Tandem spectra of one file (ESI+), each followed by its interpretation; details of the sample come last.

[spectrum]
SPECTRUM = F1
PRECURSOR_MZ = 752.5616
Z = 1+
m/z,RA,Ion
392.367,1.00,
361.335,0.24,C24H43NO+•
734.644,0.10,
628.623,0.04,
709.607,0.04,
708.502,0.03,
627.615,0.02,
611.748,0.01,
Call: A weak lead: PE O-38:5, C43H78NO7P, [M+H]+. A better scan would help confirm this. Estimated probability 0.69. RT = 22.1 min

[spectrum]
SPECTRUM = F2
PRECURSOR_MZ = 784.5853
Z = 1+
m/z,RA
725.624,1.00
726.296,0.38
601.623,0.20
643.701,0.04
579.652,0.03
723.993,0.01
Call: Best ion formula, uncertain: C42H84NNaO8P+. A better scan would help confirm this. Much of the strong signal is not assigned to this ion. RT = 22.1 min

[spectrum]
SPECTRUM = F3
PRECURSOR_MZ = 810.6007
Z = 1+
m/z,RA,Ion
146.983,1.00,C2H5NaO4P+
627.536,0.67,
605.554,0.45,C39H73O4+
751.529,0.25,C41H77NaO8P+ loss of C3H9N
810.603,0.11,precursor
184.074,0.03,
467.256,0.03,
95.086,0.02,
441.240,0.02,
495.287,0.01,
109.102,0.01,
265.254,0.01,
97.102,0.01,
Call: Composition C44H86NNaO8P+; not identified further. A better scan would help confirm this. Estimated probability 0.92. RT = 22.2 min

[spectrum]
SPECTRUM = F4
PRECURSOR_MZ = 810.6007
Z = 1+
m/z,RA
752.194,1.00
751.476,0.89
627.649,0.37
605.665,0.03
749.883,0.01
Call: Composition C44H86NNaO8P+; not identified further. A better scan would help confirm this. Much of the strong signal is not assigned to this ion. RT = 22.2 min

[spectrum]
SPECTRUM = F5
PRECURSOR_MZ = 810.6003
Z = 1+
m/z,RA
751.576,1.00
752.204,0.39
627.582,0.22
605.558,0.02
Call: Best ion formula, uncertain: C44H86NNaO8P+. A better scan would help confirm this. Much of the strong signal is not assigned to this ion. RT = 22.3 min

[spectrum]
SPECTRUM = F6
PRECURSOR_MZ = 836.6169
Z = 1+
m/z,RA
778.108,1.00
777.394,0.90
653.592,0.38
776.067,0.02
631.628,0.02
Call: Best ion formula, uncertain: C46H88NNaO8P+. A better scan would help confirm this. Much of the strong signal is not assigned to this ion. RT = 22.3 min

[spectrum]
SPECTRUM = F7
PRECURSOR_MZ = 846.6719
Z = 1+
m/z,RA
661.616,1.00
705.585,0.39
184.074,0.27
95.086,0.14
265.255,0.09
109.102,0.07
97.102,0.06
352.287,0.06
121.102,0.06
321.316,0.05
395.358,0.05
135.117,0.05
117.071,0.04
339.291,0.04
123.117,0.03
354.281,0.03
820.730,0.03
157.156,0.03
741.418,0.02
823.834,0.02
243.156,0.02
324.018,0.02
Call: Small ions: 121.102 C9H13+, 109.102 C8H13+, 97.102 C7H13+, 95.086 C7H11+. Formula: undetermined. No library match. RT = 22.4 min

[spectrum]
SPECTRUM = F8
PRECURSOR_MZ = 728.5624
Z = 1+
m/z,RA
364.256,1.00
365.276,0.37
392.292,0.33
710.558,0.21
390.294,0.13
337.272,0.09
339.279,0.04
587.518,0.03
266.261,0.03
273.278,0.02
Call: Best ion formula, uncertain: C41H79NO7P+. RT = 22.4 min

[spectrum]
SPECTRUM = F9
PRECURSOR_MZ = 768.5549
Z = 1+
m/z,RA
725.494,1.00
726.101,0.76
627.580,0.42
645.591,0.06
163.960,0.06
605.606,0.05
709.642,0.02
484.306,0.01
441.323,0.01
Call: Best ion formula, uncertain: C41H80NNaO8P+. A better scan would help confirm this. RT = 22.5 min

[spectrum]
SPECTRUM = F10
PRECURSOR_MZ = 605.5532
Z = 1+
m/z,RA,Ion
265.254,1.00,C18H33O+
267.262,0.32,
247.262,0.23,
531.556,0.14,
321.315,0.14,
135.073,0.09,
249.250,0.08,
149.111,0.08,
151.076,0.06,C9H11O2+
165.171,0.05,
137.076,0.05,
153.092,0.05,C9H13O2+
163.147,0.05,
323.295,0.04,
325.350,0.03,
179.191,0.03,
549.548,0.03,
177.149,0.03,
293.262,0.02,
303.277,0.02,
191.172,0.02,
167.117,0.02,
Call: Best ion formula, uncertain: C39H73O4+. Class: Fatty Acyls. Estimated probability 0.87. RT = 22.5 min

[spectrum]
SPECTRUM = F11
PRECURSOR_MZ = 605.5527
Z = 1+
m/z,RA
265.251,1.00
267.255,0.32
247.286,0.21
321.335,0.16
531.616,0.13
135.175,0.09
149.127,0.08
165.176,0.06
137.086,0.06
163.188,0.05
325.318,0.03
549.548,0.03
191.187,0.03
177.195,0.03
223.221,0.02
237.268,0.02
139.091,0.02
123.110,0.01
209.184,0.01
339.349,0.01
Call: Best ion formula, uncertain: C39H73O4+. RT = 22.6 min

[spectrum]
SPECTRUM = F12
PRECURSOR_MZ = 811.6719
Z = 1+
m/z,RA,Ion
751.650,1.00,C45H88N2O4P+ loss of C2H4O2
752.601,0.59,C44H83NO6P+ loss of C3H9N
184.037,0.58,
627.556,0.17,
628.583,0.14,
793.718,0.11,
750.956,0.10,
670.644,0.07,
605.666,0.01,
606.621,0.01,
792.982,0.01,
768.617,0.01,
686.736,0.01,
Call: Best ion formula, uncertain: C47H92N2O6P+. A better scan would help confirm this. Estimated probability 0.69. RT = 22.6 min

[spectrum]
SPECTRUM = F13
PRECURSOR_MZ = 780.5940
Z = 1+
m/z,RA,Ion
364.286,1.00,C22H38NO3+
390.295,0.72,
417.339,0.67,C27H45O3+
391.313,0.33,
762.572,0.29,
639.610,0.11,C44H79O2+
389.665,0.07,
392.267,0.07,
266.279,0.07,
418.307,0.04,
736.577,0.03,
363.437,0.03,
721.659,0.02,
292.351,0.02,
737.537,0.02,
638.908,0.01,
763.249,0.01,
540.393,0.01,
388.452,0.01,
514.276,0.01,
Call: Best ion formula, uncertain: C45H83NO7P+. Estimated probability 0.77. RT = 22.7 min

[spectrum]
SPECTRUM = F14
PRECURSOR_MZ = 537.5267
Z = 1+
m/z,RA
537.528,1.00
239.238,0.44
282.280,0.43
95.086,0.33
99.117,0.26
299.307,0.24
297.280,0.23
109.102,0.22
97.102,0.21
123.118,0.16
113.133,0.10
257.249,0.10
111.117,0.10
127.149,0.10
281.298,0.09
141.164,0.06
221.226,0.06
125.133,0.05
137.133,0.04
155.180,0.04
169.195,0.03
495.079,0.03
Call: Small ions: 155.180 C11H23+, 141.164 C10H21+, 127.149 C9H19+, 125.133 C9H17+, 123.118 C9H15+, 113.133 C8H17+, 111.117 C8H15+, 109.102 C8H13+, 99.117 C7H15+, 97.102 C7H13+, 95.086 C7H11+. Formula: undetermined. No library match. RT = 22.7 min

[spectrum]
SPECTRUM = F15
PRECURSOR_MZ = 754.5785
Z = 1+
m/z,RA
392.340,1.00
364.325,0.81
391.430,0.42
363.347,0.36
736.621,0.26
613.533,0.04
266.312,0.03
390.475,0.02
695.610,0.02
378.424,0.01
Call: Composition C43H81NO7P+; not identified further. A better scan would help confirm this. RT = 22.7 min

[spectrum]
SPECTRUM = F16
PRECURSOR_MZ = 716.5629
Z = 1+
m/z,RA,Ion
378.295,1.00,
392.297,0.46,C27H38NO+
339.312,0.31,
698.567,0.25,
364.278,0.21,
325.303,0.13,
353.326,0.05,
350.270,0.05,C21H36NO3+
406.356,0.04,
280.294,0.03,
309.311,0.02,
367.361,0.02,
392.934,0.01,
311.346,0.01,
Call: Composition C40H79NO7P+; not identified further. A better scan would help confirm this. Estimated probability 0.93. RT = 22.7 min

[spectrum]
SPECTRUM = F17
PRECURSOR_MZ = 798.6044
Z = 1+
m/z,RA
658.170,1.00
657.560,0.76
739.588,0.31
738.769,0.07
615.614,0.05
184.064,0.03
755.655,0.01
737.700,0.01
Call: Composition C45H85NO8P+; not identified further. A better scan would help confirm this. RT = 22.8 min

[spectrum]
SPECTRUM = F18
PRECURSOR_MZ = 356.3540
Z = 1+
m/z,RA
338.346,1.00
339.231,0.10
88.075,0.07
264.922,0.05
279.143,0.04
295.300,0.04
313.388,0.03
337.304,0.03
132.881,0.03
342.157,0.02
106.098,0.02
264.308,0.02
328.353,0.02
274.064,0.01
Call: Best ion formula, uncertain: C22H46NO2+. RT = 22.8 min

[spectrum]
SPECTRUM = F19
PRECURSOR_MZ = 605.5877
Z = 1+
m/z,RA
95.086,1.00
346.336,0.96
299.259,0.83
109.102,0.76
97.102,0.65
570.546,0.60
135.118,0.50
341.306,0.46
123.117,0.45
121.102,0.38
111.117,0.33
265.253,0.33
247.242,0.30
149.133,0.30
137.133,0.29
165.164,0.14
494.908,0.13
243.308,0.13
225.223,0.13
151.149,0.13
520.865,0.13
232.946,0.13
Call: Likely inorganic or metal-containing ion. A better scan would help confirm this. Estimated probability 0.78. RT = 22.8 min

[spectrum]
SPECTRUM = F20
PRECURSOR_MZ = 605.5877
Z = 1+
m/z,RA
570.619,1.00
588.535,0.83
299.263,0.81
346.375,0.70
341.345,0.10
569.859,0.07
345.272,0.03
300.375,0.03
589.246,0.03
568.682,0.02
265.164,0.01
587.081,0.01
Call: Likely inorganic or metal-containing ion. A better scan would help confirm this. Estimated probability 0.78. RT = 22.8 min

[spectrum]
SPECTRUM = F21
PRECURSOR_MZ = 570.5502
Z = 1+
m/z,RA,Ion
570.551,1.00,precursor
95.086,0.27,C7H11+
225.223,0.18,C15H29O+
109.102,0.17,C8H13+
272.298,0.17,
121.102,0.12,C9H13+
135.118,0.11,C10H15+
123.118,0.09,C9H15+
97.102,0.08,C7H13+
254.287,0.08,
111.118,0.05,C8H15+
149.133,0.05,C11H17+
137.133,0.04,C10H17+
107.086,0.03,C8H11+
207.212,0.03,C15H27+
96.092,0.03,
93.070,0.03,C7H9+
125.133,0.03,C9H17+
158.193,0.02,
172.209,0.02,
299.259,0.02,C18H35O3+
151.149,0.02,C11H19+
Call: Best ion formula, uncertain: C35H72NO4+. A better scan would help confirm this. Estimated probability 0.51. RT = 22.8 min

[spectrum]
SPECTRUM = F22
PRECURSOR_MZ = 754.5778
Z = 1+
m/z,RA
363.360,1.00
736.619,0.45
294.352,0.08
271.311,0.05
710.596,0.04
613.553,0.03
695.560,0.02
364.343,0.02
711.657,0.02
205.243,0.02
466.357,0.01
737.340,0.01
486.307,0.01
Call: Composition C43H81NO7P+; not identified further. A better scan would help confirm this. RT = 22.9 min

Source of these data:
Organism or sample type: Homo sapiens
Mass spectrometer: LTQ Orbitrap Velos
Material: cells
Treatment: viral protein orf6 plasmid
Strain: HEK293T
Time: 48 h
Project: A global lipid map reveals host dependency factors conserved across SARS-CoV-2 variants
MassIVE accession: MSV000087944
